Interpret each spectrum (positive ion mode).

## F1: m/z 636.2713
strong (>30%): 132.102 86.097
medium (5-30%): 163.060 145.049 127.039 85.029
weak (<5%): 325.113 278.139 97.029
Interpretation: Ion formula probably C24H46NO18+. A better scan would help confirm this. Retention time: 2.0 min.

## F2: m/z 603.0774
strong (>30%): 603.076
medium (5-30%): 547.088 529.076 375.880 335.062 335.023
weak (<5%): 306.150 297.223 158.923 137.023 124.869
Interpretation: Fragment formulas: 547.088 C28H19O12+, 529.076 C28H17O11+. Ion formula probably C30H19O14+. Retention time: 3.7 min.

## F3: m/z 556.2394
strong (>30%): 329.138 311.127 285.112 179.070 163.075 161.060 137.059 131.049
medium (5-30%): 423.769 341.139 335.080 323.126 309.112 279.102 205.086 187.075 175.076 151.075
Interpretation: Fragment formulas: 161.060 C10H9O2+, 137.059 C8H9O2+, 131.049 C9H7O+. Tentatively COc1cc(C(OC2OC(CO)C(O)C(O)C2O)C(CO)Oc2ccc(C=CCO)cc2OC)ccc1O or a related isomer (C26H34O12, [M+NH4]+). Retention time: 3.6 min.
Ranked candidates for C26H34O12 [M+NH4]+: Citrusin A, COc1cc(C=CCO)ccc1OC(CO)C(O)c1ccc(OC2OC(CO)C(O)C(O)C2O)c(OC)c1 (0.30); COc1ccc(C(OC2OC(CO)C(O)C(O)C2O)C(CO)Oc2ccc(C=CCO)cc2OC)cc1O (0.13); COc1cc(C(OC2OC(CO)C(O)C(O)C2O)C(CO)Oc2ccc(C=CCO)cc2OC)ccc1O (0.11); COc1cc(C(O)C(CO)Oc2ccc(C=CCOC3OC(CO)C(O)C(O)C3O)cc2OC)ccc1O (0.07); COc1cc(C(O)C(COC2OC(CO)C(O)C(O)C2O)Oc2ccc(C=CCO)cc2OC)ccc1O (0.07); none of these (0.32)

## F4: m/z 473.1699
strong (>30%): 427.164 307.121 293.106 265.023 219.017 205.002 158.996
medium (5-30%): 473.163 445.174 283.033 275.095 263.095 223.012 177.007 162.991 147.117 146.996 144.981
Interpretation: Precursor loses CO to 445.174, CH2O2 to 427.164, C6H12O6 to 293.106. Fragments with one fitting formula: 147.117 C11H15+. Retention time: 3.7 min.

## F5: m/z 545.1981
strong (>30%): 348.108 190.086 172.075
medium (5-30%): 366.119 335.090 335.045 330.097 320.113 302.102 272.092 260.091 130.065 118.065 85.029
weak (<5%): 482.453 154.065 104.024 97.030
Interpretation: Fragments with one fitting formula: 130.065 C9H8N+, 118.065 C8H8N+, 85.029 C4H5O2+. Retention time: 3.6 min.

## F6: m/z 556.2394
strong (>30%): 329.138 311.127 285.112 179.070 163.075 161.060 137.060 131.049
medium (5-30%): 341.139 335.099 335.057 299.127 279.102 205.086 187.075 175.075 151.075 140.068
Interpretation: Fragment formulas: 161.060 C10H9O2+, 137.060 C8H9O2+. Tentatively COc1cc(C(OC2OC(CO)C(O)C(O)C2O)C(CO)Oc2ccc(C=CCO)cc2OC)ccc1O or a related isomer (C26H34O12, [M+NH4]+). Retention time: 3.5 min.
Ranked candidates for C26H34O12 [M+NH4]+: Citrusin A, COc1cc(C=CCO)ccc1OC(CO)C(O)c1ccc(OC2OC(CO)C(O)C(O)C2O)c(OC)c1 (0.30); COc1ccc(C(OC2OC(CO)C(O)C(O)C2O)C(CO)Oc2ccc(C=CCO)cc2OC)cc1O (0.13); COc1cc(C(OC2OC(CO)C(O)C(O)C2O)C(CO)Oc2ccc(C=CCO)cc2OC)ccc1O (0.11); COc1cc(C(O)C(CO)Oc2ccc(C=CCOC3OC(CO)C(O)C(O)C3O)cc2OC)ccc1O (0.07); COc1cc(C(O)C(COC2OC(CO)C(O)C(O)C2O)Oc2ccc(C=CCO)cc2OC)ccc1O (0.07); none of these (0.32)

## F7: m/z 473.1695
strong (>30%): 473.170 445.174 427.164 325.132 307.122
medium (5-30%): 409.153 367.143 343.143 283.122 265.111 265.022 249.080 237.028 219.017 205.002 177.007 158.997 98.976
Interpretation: Likely metal adduct ion. Retention time: 3.8 min.

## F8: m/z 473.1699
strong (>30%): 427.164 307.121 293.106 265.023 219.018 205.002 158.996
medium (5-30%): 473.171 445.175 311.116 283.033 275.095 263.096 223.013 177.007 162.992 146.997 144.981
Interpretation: Precursor loses CO to 445.175, CH2O2 to 427.164, C6H12O6 to 293.106. Tentative formulas, best first: C19H29N4O8S+, score 0.20. Retention time: 3.7 min.

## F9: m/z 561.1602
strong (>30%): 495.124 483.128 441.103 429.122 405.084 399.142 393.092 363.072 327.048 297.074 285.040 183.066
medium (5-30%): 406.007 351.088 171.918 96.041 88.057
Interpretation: The ion is C27H29O13+. A better scan would help confirm this. Retention time: 3.7 min.

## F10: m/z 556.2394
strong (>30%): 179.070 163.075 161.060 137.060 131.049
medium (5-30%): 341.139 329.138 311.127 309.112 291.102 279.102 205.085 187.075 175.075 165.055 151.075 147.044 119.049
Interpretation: Peaks explained: 163.075 C10H11O2+, 161.060 C10H9O2+. Tentatively COc1cc(C(OC2OC(CO)C(O)C(O)C2O)C(CO)Oc2ccc(C=CCO)cc2OC)ccc1O or a related isomer (C26H34O12, [M+NH4]+). Retention time: 3.8 min.
Ranked candidates for C26H34O12 [M+NH4]+: Citrusin A, COc1cc(C=CCO)ccc1OC(CO)C(O)c1ccc(OC2OC(CO)C(O)C(O)C2O)c(OC)c1 (0.30); COc1ccc(C(OC2OC(CO)C(O)C(O)C2O)C(CO)Oc2ccc(C=CCO)cc2OC)cc1O (0.13); COc1cc(C(OC2OC(CO)C(O)C(O)C2O)C(CO)Oc2ccc(C=CCO)cc2OC)ccc1O (0.11); COc1cc(C(O)C(CO)Oc2ccc(C=CCOC3OC(CO)C(O)C(O)C3O)cc2OC)ccc1O (0.07); COc1cc(C(O)C(COC2OC(CO)C(O)C(O)C2O)Oc2ccc(C=CCO)cc2OC)ccc1O (0.07); none of these (0.32)

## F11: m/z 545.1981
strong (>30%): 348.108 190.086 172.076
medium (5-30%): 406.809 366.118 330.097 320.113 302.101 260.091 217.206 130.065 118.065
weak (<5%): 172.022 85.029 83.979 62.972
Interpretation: Fragments with one fitting formula: 130.065 C9H8N+, 118.065 C8H8N+. Retention time: 3.7 min.

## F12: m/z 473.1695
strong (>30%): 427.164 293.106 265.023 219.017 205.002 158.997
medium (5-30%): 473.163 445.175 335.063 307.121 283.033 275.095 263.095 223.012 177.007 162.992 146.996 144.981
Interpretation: Precursor loses CO to 445.175, CH2O2 to 427.164, C6H12O6 to 293.106. Retention time: 3.7 min.

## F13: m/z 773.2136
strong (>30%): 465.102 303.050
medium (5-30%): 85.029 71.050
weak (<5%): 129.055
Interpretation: Main product ions: 465.102 C21H21O12+, 303.050 C15H11O7+. Likely formula C33H40O21 ([M+H]+, ion C33H41O21+). Likely class: Flavonoids. Retention time: 3.5 min.
Ranked candidates for C33H40O21 [M+H]+: CC1OC(OC2C(Oc3c(-c4ccc(O)c(O)c4)oc4cc(OC5OC(CO)C(O)C(O)C5O)cc(O)c4c3=O)OC(CO)C(O)C2O)C(O)C(O)C1O (0.08); CC1OC(OCC2OC(Oc3c(-c4ccc(O)cc4)oc4cc(O)c(OC5OC(CO)C(O)C(O)C5O)c(O)c4c3=O)C(O)C(O)C2O)C(O)C(O)C1O (0.04); CC1OC(OCC2OC(Oc3cc(O)c4c(=O)c(OC5OC(CO)C(O)C(O)C5O)c(-c5ccc(O)c(O)c5)oc4c3)C(O)C(O)C2O)C(O)C(O)C1O (0.03); none of these (0.85)

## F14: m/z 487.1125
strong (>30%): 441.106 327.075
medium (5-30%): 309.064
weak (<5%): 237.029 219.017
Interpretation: Likely metal adduct ion. Retention time: 3.8 min.

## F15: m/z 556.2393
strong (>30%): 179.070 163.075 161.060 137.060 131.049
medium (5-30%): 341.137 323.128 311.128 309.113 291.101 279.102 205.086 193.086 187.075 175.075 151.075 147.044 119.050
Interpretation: Tentatively COc1cc(C(OC2OC(CO)C(O)C(O)C2O)C(CO)Oc2ccc(C=CCO)cc2OC)ccc1O or a related isomer (C26H34O12, [M+NH4]+). Retention time: 3.8 min.
Ranked candidates for C26H34O12 [M+NH4]+: Citrusin A, COc1cc(C=CCO)ccc1OC(CO)C(O)c1ccc(OC2OC(CO)C(O)C(O)C2O)c(OC)c1 (0.30); COc1ccc(C(OC2OC(CO)C(O)C(O)C2O)C(CO)Oc2ccc(C=CCO)cc2OC)cc1O (0.13); COc1cc(C(OC2OC(CO)C(O)C(O)C2O)C(CO)Oc2ccc(C=CCO)cc2OC)ccc1O (0.11); COc1cc(C(O)C(CO)Oc2ccc(C=CCOC3OC(CO)C(O)C(O)C3O)cc2OC)ccc1O (0.07); COc1cc(C(O)C(COC2OC(CO)C(O)C(O)C2O)Oc2ccc(C=CCO)cc2OC)ccc1O (0.07); none of these (0.32)

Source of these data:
Species: Levisticum officinale
Acquired on: Orbitrap Fusion
Setting: botanical garden, adult live plants
Material: leaf
Data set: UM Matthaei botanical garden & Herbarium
